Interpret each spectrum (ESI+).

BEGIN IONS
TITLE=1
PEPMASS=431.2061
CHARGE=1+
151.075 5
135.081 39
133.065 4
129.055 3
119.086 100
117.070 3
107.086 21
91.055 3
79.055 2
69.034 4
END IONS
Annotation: Best ion formula, uncertain: C24H31O7+. RT 9.2 min.
Peak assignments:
  151.075 C9H11O2+
  135.081 C9H11O+
  133.065 C9H9O+
  119.086 C9H11+
  107.086 C8H11+

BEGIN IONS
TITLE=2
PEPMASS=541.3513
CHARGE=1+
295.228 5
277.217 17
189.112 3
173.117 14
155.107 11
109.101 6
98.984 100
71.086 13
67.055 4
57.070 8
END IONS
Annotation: By mass alone: 173.117 C9H17O3+, 155.107 C9H15O2+, 109.101 C8H13+, 71.086 C5H11+, 57.070 C4H9+. Ranked ion formulas (unconfirmed): C26H54O9P+ (100% of fragment height). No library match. RT 9.3 min.

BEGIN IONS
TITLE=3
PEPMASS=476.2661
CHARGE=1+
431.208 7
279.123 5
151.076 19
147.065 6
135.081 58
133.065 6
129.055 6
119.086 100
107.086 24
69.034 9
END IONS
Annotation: Best ion formula, uncertain: C26H38NO7+. RT 9.4 min.
Peak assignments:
  431.208 C24H31O7+
  279.123 C15H19O5+
  151.076 C9H11O2+
  147.065 C6H11O4+
  135.081 C9H11O+
  133.065 C9H9O+
  129.055 C6H9O3+
  119.086 C9H11+
  107.086 C8H11+
  69.034 C4H5O+

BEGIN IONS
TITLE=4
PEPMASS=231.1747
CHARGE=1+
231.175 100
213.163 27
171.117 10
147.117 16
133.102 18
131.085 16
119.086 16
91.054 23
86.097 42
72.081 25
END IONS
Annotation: Losses from the precursor: H2O to 213.163. By mass alone: 171.117 C13H15+, 147.117 C11H15+, 133.102 C10H13+, 131.085 C10H11+, 119.086 C9H11+, 91.054 C7H7+. No confident formula. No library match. RT 9.4 min.

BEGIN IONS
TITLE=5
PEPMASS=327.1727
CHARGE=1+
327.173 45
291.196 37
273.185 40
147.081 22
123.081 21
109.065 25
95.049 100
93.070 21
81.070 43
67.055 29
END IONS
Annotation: Losses from the precursor: HCl to 291.196. By mass alone: 123.081 C8H11O+, 109.065 C7H9O+, 95.049 C6H7O+, 93.070 C7H9+, 81.070 C6H9+, 67.055 C5H7+. Ranked ion formulas (unconfirmed): C18H28ClO3+ (100% of fragment height). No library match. RT 9.5 min.

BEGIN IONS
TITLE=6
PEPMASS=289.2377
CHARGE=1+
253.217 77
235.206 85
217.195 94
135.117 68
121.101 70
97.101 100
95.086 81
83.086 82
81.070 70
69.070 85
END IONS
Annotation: Ion C16H33O4+, likely [M+H]+ of C16H32O4; structure open. RT 9.5 min.
Peak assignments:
  253.217 C16H29O2+
  235.206 C16H27O+
  217.195 C16H25+
  135.117 C10H15+
  121.101 C9H13+
  97.101 C7H13+
  95.086 C7H11+
  83.086 C6H11+
  81.070 C6H9+
  69.070 C5H9+
Possible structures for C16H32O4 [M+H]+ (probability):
  10,16-dihydroxyhexadecanoic acid, O=C(O)CCCCCCCCC(O)CCCCCCO 0.13
  9,16-dihydroxy-palmitic acid, O=C(O)CCCCCCCC(O)CCCCCCCO 0.05
  11,16-dihydroxyhexadecanoic acid, O=C(O)CCCCCCCCCC(O)CCCCCO 0.03
  not listed 0.79

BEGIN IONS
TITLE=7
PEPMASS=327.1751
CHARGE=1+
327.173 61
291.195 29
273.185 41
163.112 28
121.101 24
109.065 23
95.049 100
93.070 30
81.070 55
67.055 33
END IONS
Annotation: By mass alone: 163.112 C11H15O+, 121.101 C9H13+, 109.065 C7H9O+, 95.049 C6H7O+, 93.070 C7H9+, 81.070 C6H9+, 67.055 C5H7+. No confident formula. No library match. RT 9.6 min.

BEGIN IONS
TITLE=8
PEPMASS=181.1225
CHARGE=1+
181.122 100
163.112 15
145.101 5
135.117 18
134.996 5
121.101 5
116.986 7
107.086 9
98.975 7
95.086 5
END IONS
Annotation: [M+H]+ of C11H16O2, probably Dihydroactinidiolide, CC1(C)CCCC2(C)OC(=O)C=C12. Class: Benzofurans. RT 9.6 min.
Peak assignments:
  181.122 precursor
  163.112 C11H15O+
  145.101 C11H13+
  135.117 C10H15+
  121.101 C9H13+
  107.086 C8H11+
  95.086 C7H11+
Possible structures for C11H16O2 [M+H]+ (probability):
  Dihydroactinidiolide, CC1(C)CCCC2(C)OC(=O)C=C12 0.81
  not listed 0.19

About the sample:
Source given for the study: 818|Bacteroides thetaiotaomicron
Instrument: Q Exactive
Sample: medium: PSB; time: 0 h; extract: C18 SPE, methanol-water (1:1); method: C18 reverse phase, positive mode, Q Exactive; treatment: Pickles extract
Data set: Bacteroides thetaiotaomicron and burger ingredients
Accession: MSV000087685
